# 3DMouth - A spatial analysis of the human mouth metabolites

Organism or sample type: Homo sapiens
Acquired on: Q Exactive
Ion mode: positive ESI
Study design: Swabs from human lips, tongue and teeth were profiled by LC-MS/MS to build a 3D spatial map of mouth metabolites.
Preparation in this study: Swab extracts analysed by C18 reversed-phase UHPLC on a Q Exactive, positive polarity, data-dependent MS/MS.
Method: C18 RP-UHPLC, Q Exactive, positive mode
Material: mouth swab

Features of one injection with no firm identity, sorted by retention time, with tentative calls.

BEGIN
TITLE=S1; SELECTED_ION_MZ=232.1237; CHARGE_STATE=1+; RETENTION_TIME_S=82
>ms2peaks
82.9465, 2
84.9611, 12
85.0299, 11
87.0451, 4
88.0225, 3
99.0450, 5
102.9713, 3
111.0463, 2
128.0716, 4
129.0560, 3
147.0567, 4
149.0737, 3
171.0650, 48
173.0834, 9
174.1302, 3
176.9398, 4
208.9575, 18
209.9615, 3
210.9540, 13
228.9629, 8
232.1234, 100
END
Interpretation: Best ion formula, uncertain: C9H20NaO5+. What was isolated is the M+1 isotope of that ion.

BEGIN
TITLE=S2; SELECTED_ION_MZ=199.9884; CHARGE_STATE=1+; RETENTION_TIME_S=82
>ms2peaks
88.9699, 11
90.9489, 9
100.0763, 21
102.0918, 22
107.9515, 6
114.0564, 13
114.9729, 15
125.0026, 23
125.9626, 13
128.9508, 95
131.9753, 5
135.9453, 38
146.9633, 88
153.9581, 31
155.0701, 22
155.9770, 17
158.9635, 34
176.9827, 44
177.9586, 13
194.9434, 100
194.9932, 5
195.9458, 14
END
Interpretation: Likely inorganic or metal-containing ion.

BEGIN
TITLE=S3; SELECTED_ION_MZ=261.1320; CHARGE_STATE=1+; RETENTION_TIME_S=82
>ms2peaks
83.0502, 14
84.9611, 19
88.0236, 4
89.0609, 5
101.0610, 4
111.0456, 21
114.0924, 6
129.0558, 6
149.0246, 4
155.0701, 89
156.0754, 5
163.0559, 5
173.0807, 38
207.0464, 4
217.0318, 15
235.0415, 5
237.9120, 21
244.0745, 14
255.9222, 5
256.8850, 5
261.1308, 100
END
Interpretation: Best ion formula, uncertain: C10H22NaO6+. This ion alone may not settle the call.
Peak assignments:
83.0502 C5H7O+
89.0609 C4H9O2+
129.0558 C6H9O3+
173.0807 C8H13O4+
261.1308 C10H22NaO6+ precursor
